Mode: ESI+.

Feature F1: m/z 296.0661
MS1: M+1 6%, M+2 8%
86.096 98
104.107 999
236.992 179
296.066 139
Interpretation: [M+K]+ of C8H20NO6P, probably Glycero-3-phosphocholine, C[N+](C)(C)CCOP(=O)([O-])OCC(O)CO. Class: Glycerophospholipids. It comes off at 70 s. Collision energy 20.
Structure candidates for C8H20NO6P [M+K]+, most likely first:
  Glycero-3-phosphocholine, C[N+](C)(C)CCOP(=O)([O-])OCC(O)CO, p=0.87
  none of these, p=0.13
Assigned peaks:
  86.096 C5H12N+
  104.107 C5H14NO+ choline
  236.992 C5H11KO6P+ from *CCOP(=O)([O-])OCC(O)CO
  296.066 C8H20KNO6P+ (precursor)

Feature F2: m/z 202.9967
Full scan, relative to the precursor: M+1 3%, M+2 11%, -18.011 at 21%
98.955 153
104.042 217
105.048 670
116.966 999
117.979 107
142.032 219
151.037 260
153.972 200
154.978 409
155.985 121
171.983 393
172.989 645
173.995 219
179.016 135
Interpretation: Unassigned. It comes off at 133 s. Collision energy 20.

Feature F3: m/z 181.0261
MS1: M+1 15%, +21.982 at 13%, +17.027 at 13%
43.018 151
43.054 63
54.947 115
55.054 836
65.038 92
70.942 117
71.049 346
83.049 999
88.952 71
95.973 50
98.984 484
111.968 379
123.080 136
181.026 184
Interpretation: Likely inorganic or metal-containing ion. It comes off at 137 s. Collision energy 35.

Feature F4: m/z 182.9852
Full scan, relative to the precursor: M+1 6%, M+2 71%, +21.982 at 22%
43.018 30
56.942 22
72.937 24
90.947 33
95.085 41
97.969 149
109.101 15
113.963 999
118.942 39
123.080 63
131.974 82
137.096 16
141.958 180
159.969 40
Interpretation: Likely inorganic or metal-containing ion. It comes off at 89 s. Collision energy 20.

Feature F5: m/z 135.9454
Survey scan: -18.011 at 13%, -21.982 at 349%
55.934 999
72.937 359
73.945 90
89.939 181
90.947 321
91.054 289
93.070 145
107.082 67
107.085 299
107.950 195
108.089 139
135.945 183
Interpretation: Likely inorganic or metal-containing ion. It comes off at 166 s. Collision energy 20.

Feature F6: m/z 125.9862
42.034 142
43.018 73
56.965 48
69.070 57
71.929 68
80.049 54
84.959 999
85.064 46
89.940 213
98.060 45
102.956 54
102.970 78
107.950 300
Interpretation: Likely inorganic or metal-containing ion. The spectrum may be mixed. It comes off at 128 s. Collision energy 20.

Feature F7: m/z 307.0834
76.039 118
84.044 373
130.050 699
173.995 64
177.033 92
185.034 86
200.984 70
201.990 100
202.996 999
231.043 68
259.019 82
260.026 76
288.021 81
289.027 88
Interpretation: Fragments with one fitting formula: 84.044 C4H6NO+, 76.039 C2H6NO2+. Possible markers: 84.044 (glutamate or glutamine fragment). The spectrum may be mixed. It comes off at 134 s. Collision energy 20.

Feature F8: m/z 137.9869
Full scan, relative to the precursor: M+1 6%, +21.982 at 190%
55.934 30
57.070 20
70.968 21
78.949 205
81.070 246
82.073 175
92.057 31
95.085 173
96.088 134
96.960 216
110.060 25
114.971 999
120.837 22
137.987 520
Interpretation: No confident match or formula. It comes off at 147 s. Collision energy 20.

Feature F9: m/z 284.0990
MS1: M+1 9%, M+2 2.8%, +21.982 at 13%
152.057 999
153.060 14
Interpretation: Tentatively Guanosine, Nc1nc2c(ncn2C2OC(CO)C(O)C2O)c(=O)[nH]1 or a related isomer (C10H13N5O5, [M+H]+). Class: Purine nucleosides. It comes off at 178 s. Collision energy 20.
Structure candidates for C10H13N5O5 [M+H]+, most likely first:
  Guanosine, Nc1nc2c(ncn2C2OC(CO)C(O)C2O)c(=O)[nH]1, p=0.23
  Nc1c2ncn(C3OC(CO)C(O)C3O)c2nc[n+]1[O-], p=0.05
  Crotonoside, Nc1nc(O)nc2c1ncn2C1OC(CO)C(O)C1O, p=0.03
  none of these, p=0.69
Assigned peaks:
  152.057 C5H6N5O+

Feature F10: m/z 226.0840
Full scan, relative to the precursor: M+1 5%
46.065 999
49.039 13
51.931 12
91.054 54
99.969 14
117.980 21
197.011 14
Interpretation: Candidate ion formulas, none certain: C7H17NO5P+ 0.70. Top candidate: [M+H]+ of C7H16NO5P. If C7H17NO5P+: peaks explained: 91.054 C7H7+, 46.065 C2H8N+. It comes off at 138 s. Collision energy 20.

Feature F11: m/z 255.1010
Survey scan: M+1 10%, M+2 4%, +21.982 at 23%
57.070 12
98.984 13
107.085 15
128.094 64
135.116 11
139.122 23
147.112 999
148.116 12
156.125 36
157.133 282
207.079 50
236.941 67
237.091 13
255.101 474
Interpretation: C8H19N2O5S+; most likely C8H18N2O5S as [M+H]+. No structure assigned. It comes off at 71 s. Collision energy 20.
Structure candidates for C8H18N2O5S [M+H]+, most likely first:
  O=S(=O)(O)CC[N+]1([O-])CCN(CCO)CC1 (in silico), p=0.21
  none of these, p=0.79
Assigned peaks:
  147.112 C6H15N2O2+
  157.133 C8H17N2O+ (loss of H2O4S)
  207.079 C7H15N2O3S+ (loss of CH4O2)
  255.101 C8H19N2O5S+ (precursor)

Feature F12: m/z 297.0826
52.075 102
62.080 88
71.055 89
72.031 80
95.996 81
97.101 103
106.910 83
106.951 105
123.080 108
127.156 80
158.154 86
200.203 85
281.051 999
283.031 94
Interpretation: Fragments with one fitting formula: 123.080 C8H11O+. It comes off at 159 s. Collision energy 20.

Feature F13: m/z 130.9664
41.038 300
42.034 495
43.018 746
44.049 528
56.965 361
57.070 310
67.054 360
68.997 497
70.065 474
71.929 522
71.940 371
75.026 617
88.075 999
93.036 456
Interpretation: No annotation. It comes off at 142 s. Collision energy 35.

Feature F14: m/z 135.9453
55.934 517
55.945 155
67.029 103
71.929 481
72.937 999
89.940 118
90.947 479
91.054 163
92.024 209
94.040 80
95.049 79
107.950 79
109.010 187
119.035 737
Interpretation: Likely inorganic or metal-containing ion. The spectrum may be mixed. It comes off at 100 s. Collision energy 45.

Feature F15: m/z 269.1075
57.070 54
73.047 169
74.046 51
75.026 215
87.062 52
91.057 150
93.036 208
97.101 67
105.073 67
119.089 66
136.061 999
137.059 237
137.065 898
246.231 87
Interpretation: Tentative composition C10H14N5O4+. What was isolated is the M+1 isotope of that ion. The spectrum may be mixed. It comes off at 156 s. Collision energy 20.

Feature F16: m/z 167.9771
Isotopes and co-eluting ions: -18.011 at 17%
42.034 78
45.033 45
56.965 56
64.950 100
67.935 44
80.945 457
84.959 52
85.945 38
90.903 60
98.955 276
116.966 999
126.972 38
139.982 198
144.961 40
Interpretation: Likely inorganic or metal-containing ion. It comes off at 127 s. Collision energy 35.

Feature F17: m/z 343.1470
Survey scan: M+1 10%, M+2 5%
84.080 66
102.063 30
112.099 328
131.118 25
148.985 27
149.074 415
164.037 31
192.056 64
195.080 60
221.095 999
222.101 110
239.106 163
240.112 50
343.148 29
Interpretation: Candidate ion formulas, none certain: C19H23N2O2S+ 0.87. Top candidate: [M+H]+ of C19H22N2O2S. If C19H23N2O2S+: peaks explained: 239.106 C16H15O2+, 221.095 C16H13O+, 195.080 C14H11O+, 149.074 C5H13N2OS+, 84.080 C5H10N+. It comes off at 138 s. Collision energy 35.

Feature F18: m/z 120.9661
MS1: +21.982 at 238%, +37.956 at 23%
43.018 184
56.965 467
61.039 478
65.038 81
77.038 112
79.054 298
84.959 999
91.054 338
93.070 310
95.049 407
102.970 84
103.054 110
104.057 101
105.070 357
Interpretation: Unknown. It comes off at 80 s. Collision energy 35.

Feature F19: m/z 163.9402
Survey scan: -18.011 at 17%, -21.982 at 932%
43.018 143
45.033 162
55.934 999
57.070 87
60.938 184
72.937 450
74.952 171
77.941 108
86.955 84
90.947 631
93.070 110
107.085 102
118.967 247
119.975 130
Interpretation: Likely inorganic or metal-containing ion. It comes off at 179 s. Collision energy 35.

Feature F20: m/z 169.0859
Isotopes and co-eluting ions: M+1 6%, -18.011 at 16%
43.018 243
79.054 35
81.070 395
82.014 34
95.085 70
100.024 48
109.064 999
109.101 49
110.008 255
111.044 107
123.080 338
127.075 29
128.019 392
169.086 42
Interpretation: C9H13O3+; most likely C9H12O3 as [M+H]+. No structure assigned. It comes off at 168 s. Collision energy 20.
Structure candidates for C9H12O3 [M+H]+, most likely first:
  3-methyl-2-(3-oxobutyl)-2H-furan-5-one, CC(=O)CCC1OC(=O)C=C1C, p=0.27
  3,5-dimethyl-5-(2-oxopropyl)furan-2-one, CC(=O)CC1(C)C=C(C)C(=O)O1, p=0.14
  CC(=O)CCC1=C(C)COC1=O (in silico), p=0.05
  none of these, p=0.54
Assigned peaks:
  43.018 C2H3O+
  81.070 C6H9+ (loss of C3H4O3)
  95.085 C7H11+ (loss of C2H2O3)
  109.064 C7H9O+ (loss of C2H4O2)
  111.044 C6H7O2+ (loss of C3H6O)
  123.080 C8H11O+ (loss of CH2O2)
  169.086 C9H13O3+ (precursor)

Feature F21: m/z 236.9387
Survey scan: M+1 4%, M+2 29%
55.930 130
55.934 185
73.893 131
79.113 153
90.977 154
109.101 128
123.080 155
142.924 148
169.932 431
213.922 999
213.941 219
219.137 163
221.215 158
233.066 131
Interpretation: Likely inorganic or metal-containing ion. It comes off at 159 s. Collision energy 20.

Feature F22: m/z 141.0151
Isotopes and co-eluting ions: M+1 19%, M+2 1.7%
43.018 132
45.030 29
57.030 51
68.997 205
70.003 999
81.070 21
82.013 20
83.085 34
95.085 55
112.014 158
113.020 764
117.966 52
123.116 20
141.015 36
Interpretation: Mass differences fit CO to 113.020. Fragments with one fitting formula: 43.018 C2H3O+. It comes off at 108 s. Collision energy 20.

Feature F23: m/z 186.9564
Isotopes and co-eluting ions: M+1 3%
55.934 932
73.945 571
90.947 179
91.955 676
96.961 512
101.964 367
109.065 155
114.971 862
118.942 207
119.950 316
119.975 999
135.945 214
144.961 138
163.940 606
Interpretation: Likely inorganic or metal-containing ion. It comes off at 100 s. Collision energy 20.

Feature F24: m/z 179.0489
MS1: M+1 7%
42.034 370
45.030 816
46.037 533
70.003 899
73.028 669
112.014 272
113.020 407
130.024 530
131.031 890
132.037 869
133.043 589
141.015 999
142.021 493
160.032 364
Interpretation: Mass differences fit CH2O2 to 133.043. Fragments with one fitting formula: 73.028 C3H5O2+, 42.034 C2H4N+. It comes off at 106 s. Collision energy 20.

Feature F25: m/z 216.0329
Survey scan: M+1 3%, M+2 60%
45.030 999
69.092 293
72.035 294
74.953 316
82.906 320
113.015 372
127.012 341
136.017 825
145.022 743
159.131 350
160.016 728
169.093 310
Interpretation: Likely multiply charged ion. Another ion of the same compound would help confirm this. It comes off at 110 s. Collision energy 20.

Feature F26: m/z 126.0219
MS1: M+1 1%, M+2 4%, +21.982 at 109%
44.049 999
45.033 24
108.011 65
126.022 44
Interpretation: [M+H]+ of C2H7NO3S, probably Taurine, NCCS(=O)(=O)O. Class: Organic sulfonic acids and derivatives. It comes off at 70 s. Collision energy 35.
Structure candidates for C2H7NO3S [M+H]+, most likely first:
  Taurine, NCCS(=O)(=O)O, p=0.82
  none of these, p=0.18
Assigned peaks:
  44.049 C2H6N+ (loss of H2O3S)
  108.011 C2H6NO2S+ (loss of H2O)
  126.022 C2H8NO3S+ (precursor)

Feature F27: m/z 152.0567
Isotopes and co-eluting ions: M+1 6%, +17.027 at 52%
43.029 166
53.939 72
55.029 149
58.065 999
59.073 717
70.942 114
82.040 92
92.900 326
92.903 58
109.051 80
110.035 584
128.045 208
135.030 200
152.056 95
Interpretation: Tentative composition C5H6N5O+. This spectrum alone may not be enough to confirm it. Some main peaks are unassigned, so the spectrum may be mixed. It comes off at 87 s. Collision energy 45.

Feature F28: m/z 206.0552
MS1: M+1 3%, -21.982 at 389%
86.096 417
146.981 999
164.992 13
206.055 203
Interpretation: [M+Na]+ of C5H14NO4P, probably Phosphocholine, C[N+](C)(C)CCOP(=O)([O-])O. Class: Organic phosphoric acids and derivatives. It comes off at 70 s. Collision energy 20.
Structure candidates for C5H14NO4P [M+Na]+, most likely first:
  Phosphocholine, C[N+](C)(C)CCOP(=O)([O-])O, p=0.89
  none of these, p=0.11
Assigned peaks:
  86.096 C5H12N+
  146.981 C2H5NaO4P+ (loss of C3H9N)
  206.055 C5H14NNaO4P+ (precursor)

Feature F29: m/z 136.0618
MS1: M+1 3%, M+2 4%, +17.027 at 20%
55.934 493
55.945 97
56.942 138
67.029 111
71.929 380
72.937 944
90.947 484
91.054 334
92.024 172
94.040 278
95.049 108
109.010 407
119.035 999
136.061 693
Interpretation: Tentative composition C5H6N5+. This spectrum alone may not be enough to confirm it. Some main peaks are unassigned, so the spectrum may be mixed. It comes off at 155 s. Collision energy 45.

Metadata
Organism: Homo sapiens
Instrument: Thermo Orbitrap Fusion Lumos Tribrid
This injection: material: CAR-T cells; health: leukemia, short-term responder to CD19 CAR T therapy; method: reversed-phase positive mode; treatment: rapamycin (mTOR inhibitor); outcome: Short term responders
Title: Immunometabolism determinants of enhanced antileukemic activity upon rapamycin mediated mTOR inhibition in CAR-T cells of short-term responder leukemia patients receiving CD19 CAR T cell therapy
